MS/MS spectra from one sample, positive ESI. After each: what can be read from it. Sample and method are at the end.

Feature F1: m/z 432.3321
88.1121 100
159.0645 37 C7H11O4+
119.0850 28 C9H11+
59.0602 24
360.9971 23
346.8723 17
153.0581 16
279.9388 15
238.8518 15
Call: Ion formula C23H46NO6+; adduct and structure open. A better scan would help confirm this. The spectrum may be mixed. Retention time: 5.3 min. CE 30.

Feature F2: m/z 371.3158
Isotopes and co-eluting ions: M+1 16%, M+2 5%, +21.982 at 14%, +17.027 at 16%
129.0546 100 C6H9O3+
111.0440 38 C6H7O2+
101.0600 21 C5H9O2+
88.1121 16
147.0656 15 C6H11O4+
57.0699 14 C4H9+ (piece *CCCC)
71.0857 12 C5H11+
59.0604 10
123.0420 8
272.1642 7
Call: Likely Di(2-ethylhexyl) adipate, CCCCC(CC)COC(=O)CCCCC(=O)OCC(CC)CCCC (C22H42O4, [M+H]+). Likely class: Fatty Acyls. Retention time: 5.3 min. CE 30.
Possible structures for C22H42O4 [M+H]+ (probability): Di(2-ethylhexyl) adipate, CCCCC(CC)COC(=O)CCCCC(=O)OCC(CC)CCCC (0.86); not listed (0.14)

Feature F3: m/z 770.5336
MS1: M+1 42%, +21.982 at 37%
184.0733 100 C5H15NO4P+
86.0968 5 C5H12N+
185.0780 4
352.6800 3
190.8673 3
Call: A weak lead: PC 34:4;O, C42H76NO9P, [M+H]+. Retention time: 5.3 min. CE 30.

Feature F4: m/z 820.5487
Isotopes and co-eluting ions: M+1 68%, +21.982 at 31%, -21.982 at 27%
184.0733 100 C5H15NO4P+
86.0965 5 C5H12N+
801.0322 3
102.0913 3
184.0519 3
820.5585 2
637.4811 2
124.9999 2
Call: Probably PC 38:7;O, C46H78NO9P, as [M+H]+. Retention time: 5.3 min. CE 30.

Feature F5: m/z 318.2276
99.0443 100 C5H7O2+
97.0644 76 C6H9O+
115.0754 67 C6H11O2+
169.0865 35 C9H13O3+
157.0874 34 C11H11N+•
137.0970 33
83.1057 33
95.0853 29 C7H11+
Call: Ion formula C16H32NO5+; adduct and structure open. A better scan would help confirm this. The spectrum may be mixed. Retention time: 5.3 min. CE 30.

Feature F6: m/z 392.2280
149.0231 100 C8H5O3+
150.0266 41
71.0854 12 C5H11+
167.0337 12 C8H7O4+
57.0699 9 C4H9+
168.0375 5
88.1121 3
72.0890 3
Call: Tentative composition C18H34NO8+. Another ion of the same compound would help confirm this. The spectrum may be mixed. Retention time: 5.3 min. CE 30.

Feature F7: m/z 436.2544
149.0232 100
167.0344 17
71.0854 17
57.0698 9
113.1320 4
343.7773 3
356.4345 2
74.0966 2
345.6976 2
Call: Small ions: 71.0854 C5H11+, 57.0698 C4H9+. No confident formula. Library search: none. The spectrum may be mixed. Retention time: 5.3 min. CE 30.

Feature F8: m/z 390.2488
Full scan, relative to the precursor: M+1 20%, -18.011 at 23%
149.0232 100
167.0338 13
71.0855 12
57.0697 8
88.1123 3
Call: Small ions: 71.0855 C5H11+, 57.0697 C4H9+. No confident formula. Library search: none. Retention time: 5.3 min. CE 30.

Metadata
Sample origin: Caenorhabditis elegans
Instrument: Thermo Orbitrap ID-X Tribrid
Medium: NGM plates with OP50, 51 mM NaCl
Method: positive mode lipidomics, C18
Time: day 1 adult
Material: whole worms (day 1 adults)
Genotype: osm-8(dr170) mutant
Sample: sample source: C.Elegans tissue
Title: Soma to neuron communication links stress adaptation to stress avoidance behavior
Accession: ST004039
